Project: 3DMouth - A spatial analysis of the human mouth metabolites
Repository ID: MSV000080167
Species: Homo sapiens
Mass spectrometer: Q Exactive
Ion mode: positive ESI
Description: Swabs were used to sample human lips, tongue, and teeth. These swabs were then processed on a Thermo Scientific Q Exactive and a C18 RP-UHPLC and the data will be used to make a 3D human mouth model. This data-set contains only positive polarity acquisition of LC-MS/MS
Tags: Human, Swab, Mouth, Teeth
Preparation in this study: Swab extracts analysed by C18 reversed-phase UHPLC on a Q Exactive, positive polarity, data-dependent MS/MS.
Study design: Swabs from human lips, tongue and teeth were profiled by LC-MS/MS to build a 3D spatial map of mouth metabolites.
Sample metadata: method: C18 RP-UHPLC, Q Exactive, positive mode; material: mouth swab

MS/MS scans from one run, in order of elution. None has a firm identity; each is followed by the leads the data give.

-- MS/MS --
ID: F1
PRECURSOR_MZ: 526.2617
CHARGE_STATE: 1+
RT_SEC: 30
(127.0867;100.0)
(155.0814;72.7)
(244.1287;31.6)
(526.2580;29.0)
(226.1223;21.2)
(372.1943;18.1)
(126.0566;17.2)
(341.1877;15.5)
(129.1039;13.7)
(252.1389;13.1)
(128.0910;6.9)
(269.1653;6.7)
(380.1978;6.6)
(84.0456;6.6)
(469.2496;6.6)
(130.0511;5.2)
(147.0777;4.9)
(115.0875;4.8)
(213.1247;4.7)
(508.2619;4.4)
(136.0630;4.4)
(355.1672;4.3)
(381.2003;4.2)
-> C22H36N7O8+; most likely C22H35N7O8 as [M+H]+. No structure assigned. This scan alone may not settle the call. Confidence 0.82.
Candidates for C22H35N7O8 [M+H]+, with the chance of each: NCC(=O)N1CCCC1C(=O)N1CCCC1C(=O)NC(CCC(N)=O)C(=O)NC(CCC(N)=O)C(=O)O (in silico), p=0.19 | something else, p=0.81

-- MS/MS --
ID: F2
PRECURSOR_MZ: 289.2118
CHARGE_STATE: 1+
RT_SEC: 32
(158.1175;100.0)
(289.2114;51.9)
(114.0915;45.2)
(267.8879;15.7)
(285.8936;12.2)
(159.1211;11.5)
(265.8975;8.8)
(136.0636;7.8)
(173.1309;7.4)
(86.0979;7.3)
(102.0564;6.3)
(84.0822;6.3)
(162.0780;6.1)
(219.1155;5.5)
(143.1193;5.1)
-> Ion formula probably C14H29N2O4+. This scan alone may not settle the call. Confidence 0.73.

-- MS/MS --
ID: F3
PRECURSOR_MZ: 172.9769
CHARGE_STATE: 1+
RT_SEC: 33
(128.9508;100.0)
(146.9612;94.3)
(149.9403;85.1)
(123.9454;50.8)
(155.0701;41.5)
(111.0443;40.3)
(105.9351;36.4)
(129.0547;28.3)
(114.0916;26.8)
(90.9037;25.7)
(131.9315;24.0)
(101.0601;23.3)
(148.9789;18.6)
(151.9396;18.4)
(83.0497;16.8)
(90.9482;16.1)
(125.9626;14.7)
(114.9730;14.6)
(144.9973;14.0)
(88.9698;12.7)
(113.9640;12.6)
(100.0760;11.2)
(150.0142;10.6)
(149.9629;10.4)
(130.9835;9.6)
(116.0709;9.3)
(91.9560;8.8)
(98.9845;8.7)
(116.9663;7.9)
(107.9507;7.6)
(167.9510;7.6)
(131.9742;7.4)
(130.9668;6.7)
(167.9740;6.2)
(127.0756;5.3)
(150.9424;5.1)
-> Likely inorganic or metal-containing ion. Confidence 0.80.

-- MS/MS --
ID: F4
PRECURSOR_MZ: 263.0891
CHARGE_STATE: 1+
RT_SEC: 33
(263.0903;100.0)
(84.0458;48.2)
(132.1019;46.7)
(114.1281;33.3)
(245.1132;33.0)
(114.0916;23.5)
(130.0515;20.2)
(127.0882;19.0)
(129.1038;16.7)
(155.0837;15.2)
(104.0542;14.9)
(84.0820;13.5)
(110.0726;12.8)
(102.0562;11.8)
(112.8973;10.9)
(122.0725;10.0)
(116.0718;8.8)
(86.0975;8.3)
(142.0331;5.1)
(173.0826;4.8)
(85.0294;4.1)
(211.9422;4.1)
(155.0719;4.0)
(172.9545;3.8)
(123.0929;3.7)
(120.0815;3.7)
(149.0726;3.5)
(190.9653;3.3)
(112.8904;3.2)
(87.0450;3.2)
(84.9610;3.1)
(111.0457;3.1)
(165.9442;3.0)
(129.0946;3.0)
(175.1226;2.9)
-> Low-mass fragments fit 129.1038 C6H13N2O+, 127.0882 C6H11N2O+, 114.1281 C7H16N+, 102.0562 C4H8NO2+, 84.0458 C4H6NO+.

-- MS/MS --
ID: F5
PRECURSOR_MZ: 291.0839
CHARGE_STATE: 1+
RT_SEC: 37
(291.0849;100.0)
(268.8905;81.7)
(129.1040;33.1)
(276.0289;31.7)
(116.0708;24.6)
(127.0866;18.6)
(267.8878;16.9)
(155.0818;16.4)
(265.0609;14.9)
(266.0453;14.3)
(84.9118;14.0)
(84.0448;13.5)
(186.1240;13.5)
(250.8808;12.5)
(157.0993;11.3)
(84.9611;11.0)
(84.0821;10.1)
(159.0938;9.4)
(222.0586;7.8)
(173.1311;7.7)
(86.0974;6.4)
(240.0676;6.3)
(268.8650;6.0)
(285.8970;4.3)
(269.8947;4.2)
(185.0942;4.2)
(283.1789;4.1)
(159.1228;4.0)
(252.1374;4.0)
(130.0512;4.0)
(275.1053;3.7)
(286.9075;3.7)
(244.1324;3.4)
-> Low-mass fragments fit 116.0708 C5H10NO2+, 86.0974 C5H12N+, 84.0821 C5H10N+, 84.0448 C4H6NO+.

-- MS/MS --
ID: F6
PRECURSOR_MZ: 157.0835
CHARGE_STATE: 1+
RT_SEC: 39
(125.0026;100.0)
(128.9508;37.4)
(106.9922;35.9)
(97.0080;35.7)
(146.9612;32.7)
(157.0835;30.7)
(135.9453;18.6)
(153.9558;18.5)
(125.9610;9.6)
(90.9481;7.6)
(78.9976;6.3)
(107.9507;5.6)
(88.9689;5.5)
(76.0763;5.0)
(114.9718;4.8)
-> Ion formula probably C6H14NaO3+. The call may need more than this one scan. Some main peaks are unassigned, so the spectrum may be mixed.

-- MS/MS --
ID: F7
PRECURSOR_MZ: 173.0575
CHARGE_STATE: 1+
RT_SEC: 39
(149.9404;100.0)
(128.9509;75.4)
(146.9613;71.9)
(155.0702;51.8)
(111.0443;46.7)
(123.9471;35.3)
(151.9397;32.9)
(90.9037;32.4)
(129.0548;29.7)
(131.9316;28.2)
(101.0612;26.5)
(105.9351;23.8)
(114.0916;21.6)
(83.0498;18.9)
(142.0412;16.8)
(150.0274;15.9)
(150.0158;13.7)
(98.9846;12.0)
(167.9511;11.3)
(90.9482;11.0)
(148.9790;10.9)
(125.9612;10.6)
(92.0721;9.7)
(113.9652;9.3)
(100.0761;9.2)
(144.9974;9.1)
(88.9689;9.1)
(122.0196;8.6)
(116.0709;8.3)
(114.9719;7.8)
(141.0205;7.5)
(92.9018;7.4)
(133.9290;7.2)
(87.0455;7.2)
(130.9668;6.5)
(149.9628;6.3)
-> Low-mass fragments fit 101.0612 C5H9O2+, 87.0455 C4H7O2+.

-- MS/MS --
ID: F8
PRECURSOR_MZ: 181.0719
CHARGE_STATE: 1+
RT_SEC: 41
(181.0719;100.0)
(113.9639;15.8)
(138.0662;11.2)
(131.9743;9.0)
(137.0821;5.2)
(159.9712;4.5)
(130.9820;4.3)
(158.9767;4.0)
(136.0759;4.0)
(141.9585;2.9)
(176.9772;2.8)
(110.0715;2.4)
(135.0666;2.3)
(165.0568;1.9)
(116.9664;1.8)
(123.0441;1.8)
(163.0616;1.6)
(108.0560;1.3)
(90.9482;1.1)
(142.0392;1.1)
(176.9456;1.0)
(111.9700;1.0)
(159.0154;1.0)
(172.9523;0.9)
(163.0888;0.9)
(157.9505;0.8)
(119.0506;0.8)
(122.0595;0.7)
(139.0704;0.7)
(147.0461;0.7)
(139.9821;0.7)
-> Ion formula C7H9N4O2+; adduct and structure open.

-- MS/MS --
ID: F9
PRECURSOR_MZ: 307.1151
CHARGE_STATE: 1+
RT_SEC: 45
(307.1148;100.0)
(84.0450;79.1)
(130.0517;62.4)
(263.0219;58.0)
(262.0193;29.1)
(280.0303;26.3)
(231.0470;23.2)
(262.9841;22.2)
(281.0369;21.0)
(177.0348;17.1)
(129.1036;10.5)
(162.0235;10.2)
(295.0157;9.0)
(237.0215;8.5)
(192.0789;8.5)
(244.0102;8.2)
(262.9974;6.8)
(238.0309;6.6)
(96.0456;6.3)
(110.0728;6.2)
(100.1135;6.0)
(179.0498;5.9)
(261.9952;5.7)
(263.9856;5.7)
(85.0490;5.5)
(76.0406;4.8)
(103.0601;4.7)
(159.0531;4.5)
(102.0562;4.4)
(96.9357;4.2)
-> Low-mass fragments fit 129.1036 C6H13N2O+, 100.1135 C6H14N+, 96.0456 C5H6NO+, 84.0450 C4H6NO+, 76.0406 C2H6NO2+.

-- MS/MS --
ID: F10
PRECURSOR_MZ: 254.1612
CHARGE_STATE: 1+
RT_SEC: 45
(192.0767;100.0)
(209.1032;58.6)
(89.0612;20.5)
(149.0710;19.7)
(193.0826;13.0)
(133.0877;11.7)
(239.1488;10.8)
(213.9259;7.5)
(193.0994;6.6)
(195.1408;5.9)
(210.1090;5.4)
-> Ion formula probably C10H24NO6+. The call may need more than this one scan. Some main peaks are unassigned, so the spectrum may be mixed.

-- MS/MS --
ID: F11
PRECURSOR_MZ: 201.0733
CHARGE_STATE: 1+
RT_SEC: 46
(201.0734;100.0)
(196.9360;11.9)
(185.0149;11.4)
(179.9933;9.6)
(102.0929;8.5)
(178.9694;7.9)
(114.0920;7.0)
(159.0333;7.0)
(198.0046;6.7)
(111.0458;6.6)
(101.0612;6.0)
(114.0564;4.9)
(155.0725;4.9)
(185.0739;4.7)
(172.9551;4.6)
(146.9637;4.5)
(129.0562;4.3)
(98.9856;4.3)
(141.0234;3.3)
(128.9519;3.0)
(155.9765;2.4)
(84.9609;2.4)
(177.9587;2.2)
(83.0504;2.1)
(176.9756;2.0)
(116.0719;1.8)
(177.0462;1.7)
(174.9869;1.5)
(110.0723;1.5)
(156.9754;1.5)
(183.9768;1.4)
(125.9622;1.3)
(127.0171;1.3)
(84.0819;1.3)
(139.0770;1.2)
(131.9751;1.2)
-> Low-mass fragments fit 101.0612 C5H9O2+.

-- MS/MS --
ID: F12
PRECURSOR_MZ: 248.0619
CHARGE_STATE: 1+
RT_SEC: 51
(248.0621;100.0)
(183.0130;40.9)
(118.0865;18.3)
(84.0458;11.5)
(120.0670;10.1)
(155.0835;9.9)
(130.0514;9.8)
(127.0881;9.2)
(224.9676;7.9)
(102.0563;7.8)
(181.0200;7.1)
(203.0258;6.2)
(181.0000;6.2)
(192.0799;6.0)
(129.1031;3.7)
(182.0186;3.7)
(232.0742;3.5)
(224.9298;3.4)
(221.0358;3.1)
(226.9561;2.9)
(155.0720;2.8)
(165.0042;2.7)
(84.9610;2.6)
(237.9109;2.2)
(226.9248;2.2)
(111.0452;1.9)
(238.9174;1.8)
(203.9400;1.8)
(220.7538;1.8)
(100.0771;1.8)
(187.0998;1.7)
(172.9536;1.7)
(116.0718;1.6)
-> Low-mass fragments fit 102.0563 C4H8NO2+, 84.0458 C4H6NO+.

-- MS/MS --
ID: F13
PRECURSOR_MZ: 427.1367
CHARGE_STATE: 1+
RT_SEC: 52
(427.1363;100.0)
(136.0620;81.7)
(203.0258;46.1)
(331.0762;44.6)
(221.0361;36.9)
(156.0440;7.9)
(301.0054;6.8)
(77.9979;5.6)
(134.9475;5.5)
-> Formula candidates: C18H23N2O10+ (score 0.20, explains 94%).

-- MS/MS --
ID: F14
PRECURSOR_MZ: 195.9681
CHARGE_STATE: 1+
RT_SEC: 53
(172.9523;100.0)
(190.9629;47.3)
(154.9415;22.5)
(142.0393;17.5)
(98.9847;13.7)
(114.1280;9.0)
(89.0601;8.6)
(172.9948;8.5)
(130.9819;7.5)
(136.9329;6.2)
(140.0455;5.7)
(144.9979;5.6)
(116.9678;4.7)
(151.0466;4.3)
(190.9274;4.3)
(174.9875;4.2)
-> Likely inorganic or metal-containing ion. This scan alone may not settle the call. Confidence 0.76.

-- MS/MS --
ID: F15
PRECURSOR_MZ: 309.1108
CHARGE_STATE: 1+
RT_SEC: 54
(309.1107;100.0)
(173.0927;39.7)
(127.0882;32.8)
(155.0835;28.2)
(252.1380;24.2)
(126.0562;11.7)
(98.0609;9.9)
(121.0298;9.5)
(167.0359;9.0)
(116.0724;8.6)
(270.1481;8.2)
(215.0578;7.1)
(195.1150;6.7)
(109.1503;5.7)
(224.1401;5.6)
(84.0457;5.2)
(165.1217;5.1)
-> Low-mass fragments fit 127.0882 C6H11N2O+, 126.0562 C6H8NO2+, 98.0609 C5H8NO+, 84.0457 C4H6NO+.
